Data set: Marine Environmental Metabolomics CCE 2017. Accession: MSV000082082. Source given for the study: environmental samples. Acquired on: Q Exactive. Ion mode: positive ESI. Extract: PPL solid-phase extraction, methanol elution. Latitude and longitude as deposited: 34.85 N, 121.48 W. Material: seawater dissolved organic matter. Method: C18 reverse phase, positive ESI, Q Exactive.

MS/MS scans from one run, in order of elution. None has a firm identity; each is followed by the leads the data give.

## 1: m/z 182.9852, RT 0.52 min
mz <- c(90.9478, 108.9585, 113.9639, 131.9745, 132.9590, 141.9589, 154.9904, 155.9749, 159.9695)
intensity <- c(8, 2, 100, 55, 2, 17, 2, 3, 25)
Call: Likely inorganic or metal-containing ion. (p = 0.80)

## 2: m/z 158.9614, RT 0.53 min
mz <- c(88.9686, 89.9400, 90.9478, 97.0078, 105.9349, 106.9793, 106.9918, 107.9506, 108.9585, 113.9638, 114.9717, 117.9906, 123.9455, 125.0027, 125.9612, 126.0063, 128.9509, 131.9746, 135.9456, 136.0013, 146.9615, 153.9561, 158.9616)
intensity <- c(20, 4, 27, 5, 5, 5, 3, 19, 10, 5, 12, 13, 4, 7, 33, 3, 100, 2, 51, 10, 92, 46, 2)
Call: Likely inorganic or metal-containing ion. (p = 0.80)

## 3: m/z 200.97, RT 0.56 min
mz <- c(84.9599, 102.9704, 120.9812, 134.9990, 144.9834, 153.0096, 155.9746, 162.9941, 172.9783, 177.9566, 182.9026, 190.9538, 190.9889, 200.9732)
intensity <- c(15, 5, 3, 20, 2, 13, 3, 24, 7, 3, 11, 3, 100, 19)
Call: Likely inorganic or metal-containing ion. A better scan would help confirm this. (p = 0.78)

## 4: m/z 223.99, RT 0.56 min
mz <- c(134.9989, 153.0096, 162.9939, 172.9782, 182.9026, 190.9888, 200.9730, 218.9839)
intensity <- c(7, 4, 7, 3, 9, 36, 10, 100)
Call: Likely metal adduct ion. (p = 0.58)

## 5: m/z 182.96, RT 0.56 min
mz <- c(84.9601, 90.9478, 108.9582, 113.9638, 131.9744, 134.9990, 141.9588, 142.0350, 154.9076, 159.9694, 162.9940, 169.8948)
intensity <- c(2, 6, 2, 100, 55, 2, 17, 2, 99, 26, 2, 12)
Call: Likely inorganic or metal-containing ion. (p = 0.80)

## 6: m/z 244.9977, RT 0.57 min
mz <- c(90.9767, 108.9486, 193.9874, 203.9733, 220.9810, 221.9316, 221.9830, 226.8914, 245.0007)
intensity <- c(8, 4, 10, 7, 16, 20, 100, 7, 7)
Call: Likely inorganic or metal-containing ion. (p = 0.80)

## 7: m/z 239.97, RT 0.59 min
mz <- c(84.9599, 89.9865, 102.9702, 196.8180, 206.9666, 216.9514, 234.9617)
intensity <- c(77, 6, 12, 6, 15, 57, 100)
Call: Likely inorganic or metal-containing ion. (p = 0.80)

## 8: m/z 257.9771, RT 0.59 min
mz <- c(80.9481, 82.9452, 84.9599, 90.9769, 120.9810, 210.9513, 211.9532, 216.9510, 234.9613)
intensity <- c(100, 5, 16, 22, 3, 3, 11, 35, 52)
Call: Likely inorganic or metal-containing ion. (p = 0.80)

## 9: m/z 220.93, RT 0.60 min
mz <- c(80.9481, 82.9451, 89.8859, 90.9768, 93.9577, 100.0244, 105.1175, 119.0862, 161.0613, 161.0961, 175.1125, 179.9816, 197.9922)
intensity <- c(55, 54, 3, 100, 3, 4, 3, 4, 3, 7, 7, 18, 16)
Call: Likely inorganic or metal-containing ion. A better scan would help confirm this. (p = 0.74)

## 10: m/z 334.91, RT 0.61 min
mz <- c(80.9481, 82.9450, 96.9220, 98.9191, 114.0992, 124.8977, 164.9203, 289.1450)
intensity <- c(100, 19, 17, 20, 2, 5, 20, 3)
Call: Likely inorganic or metal-containing ion. (p = 0.80)

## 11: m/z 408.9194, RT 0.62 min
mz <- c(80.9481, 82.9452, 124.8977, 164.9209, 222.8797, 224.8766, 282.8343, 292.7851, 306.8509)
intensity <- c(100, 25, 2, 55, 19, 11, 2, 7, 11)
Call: Likely inorganic or metal-containing ion. (p = 0.80)

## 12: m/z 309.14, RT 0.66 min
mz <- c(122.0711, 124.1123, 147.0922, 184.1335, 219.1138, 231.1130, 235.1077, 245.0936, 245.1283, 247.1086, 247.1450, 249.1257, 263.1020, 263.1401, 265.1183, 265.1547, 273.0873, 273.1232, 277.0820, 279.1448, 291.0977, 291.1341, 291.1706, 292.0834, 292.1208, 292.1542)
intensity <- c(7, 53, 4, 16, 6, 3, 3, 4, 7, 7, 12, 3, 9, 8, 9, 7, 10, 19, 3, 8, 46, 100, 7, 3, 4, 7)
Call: Fragments with one fitting formula: 124.1123 C8H14N+.

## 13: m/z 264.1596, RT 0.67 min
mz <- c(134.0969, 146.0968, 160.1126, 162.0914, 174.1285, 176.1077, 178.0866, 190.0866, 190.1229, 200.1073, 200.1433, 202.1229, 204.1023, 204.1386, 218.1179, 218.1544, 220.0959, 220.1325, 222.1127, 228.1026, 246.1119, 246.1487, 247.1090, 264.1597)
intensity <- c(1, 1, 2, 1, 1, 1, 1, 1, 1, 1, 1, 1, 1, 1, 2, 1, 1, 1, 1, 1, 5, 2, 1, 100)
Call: Fragments with one fitting formula: 174.1285 C12H16N+, 160.1126 C11H14N+, 146.0968 C10H12N+, 134.0969 C9H12N+.

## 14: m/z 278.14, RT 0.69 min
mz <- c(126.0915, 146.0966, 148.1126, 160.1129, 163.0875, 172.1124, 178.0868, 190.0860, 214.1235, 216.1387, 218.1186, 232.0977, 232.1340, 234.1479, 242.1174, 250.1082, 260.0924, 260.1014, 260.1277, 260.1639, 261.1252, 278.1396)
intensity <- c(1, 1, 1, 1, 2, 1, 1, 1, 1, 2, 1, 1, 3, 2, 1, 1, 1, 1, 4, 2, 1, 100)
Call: Fragments with one fitting formula: 172.1124 C12H14N+, 160.1129 C11H14N+, 148.1126 C10H14N+, 146.0966 C10H12N+, 126.0915 C7H12NO+.

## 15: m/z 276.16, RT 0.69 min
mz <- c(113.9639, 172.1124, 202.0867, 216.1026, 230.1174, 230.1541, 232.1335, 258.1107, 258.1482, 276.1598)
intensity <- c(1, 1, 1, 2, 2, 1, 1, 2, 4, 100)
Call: Fragments with one fitting formula: 172.1124 C12H14N+.
